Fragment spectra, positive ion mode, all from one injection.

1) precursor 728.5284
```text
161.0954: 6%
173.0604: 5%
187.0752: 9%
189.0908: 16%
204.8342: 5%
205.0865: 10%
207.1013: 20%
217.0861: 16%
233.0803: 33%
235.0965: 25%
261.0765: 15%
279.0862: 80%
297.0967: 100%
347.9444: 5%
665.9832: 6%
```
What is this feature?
Ranked ion formulas (unconfirmed): C38H75NNaO10+, score 0.42. Retention time: 10.0 min.

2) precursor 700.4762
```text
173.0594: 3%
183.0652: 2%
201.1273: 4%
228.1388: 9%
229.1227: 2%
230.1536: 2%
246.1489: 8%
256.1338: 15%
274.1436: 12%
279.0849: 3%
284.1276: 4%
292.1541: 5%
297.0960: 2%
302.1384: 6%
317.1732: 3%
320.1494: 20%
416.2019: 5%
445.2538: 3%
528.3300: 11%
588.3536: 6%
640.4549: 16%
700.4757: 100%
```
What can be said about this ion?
Ranked ion formulas (unconfirmed): C41H66NO8+, score 0.12. Neutral losses: C2H4O2 to 640.4549. Retention time: 10.0 min.

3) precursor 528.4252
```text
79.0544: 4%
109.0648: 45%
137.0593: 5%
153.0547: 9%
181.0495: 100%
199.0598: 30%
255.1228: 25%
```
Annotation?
Small ions: 153.0547 C8H9O3+, 109.0648 C7H9O+. Retention time: 10.0 min.

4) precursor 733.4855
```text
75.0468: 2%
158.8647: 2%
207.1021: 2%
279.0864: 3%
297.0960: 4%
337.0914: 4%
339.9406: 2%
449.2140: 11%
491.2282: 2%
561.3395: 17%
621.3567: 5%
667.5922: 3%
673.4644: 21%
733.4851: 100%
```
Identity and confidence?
Ranked ion formulas (unconfirmed): C37H69N2O12+, score 0.12. Neutral losses: C2H4O2 to 673.4644. Retention time: 10.1 min.

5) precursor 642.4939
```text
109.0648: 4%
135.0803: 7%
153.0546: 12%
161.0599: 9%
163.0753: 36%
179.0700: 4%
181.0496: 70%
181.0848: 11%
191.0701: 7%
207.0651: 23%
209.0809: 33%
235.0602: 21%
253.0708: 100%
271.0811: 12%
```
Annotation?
Small ions: 153.0546 C8H9O3+, 135.0803 C9H11O+. Retention time: 10.1 min.

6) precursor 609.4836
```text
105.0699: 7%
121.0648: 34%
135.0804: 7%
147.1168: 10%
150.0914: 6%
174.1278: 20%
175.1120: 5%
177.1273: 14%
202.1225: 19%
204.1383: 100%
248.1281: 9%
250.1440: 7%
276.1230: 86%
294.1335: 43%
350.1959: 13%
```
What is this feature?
Ranked ion formulas (unconfirmed): C35H65N2O6+, score 0.56. If C35H65N2O6+: fragments: 294.1335 C15H20NO5+, 276.1230 C15H18NO4+, 250.1440 C14H20NO3+, 248.1281 C14H18NO3+, 204.1383 C13H18NO+, 202.1225 C13H16NO+, 177.1273 C12H17O+, 175.1120 C12H15O+, 174.1278 C12H16N+, 150.0914 C9H12NO+, 147.1168 C11H15+, 135.0804 C9H11O+, 121.0648 C8H9O+, 105.0699 C8H9+. Retention time: 10.1 min.

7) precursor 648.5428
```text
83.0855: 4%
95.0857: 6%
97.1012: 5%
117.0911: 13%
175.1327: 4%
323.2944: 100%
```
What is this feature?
Ranked ion formulas (unconfirmed): C36H74NO8+, score 0.24. Small ions: 117.0911 C6H13O2+, 95.0857 C7H11+. Retention time: 10.2 min.

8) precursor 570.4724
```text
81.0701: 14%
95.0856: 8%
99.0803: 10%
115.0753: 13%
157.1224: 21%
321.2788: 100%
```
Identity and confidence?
Best ion formula, uncertain: C33H64NO6+. Retention time: 10.2 min.
Peaks: 81.0701: C6H9+; 95.0856: C7H11+; 99.0803: C6H11O+; 115.0753: C6H11O2+; 157.1224: C9H17O2+; 321.2788: C21H37O2+

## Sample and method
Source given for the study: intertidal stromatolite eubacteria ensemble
Instrument: Q Exactive
Preparation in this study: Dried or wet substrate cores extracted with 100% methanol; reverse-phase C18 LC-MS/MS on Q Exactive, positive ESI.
Sample metadata: method: C18 reverse phase, positive ESI, Q Exactive; material: stromatolite substrate core; setting: Lower of pool; core depth: bottom; extract: methanol (100%); time: day 2
Dataset: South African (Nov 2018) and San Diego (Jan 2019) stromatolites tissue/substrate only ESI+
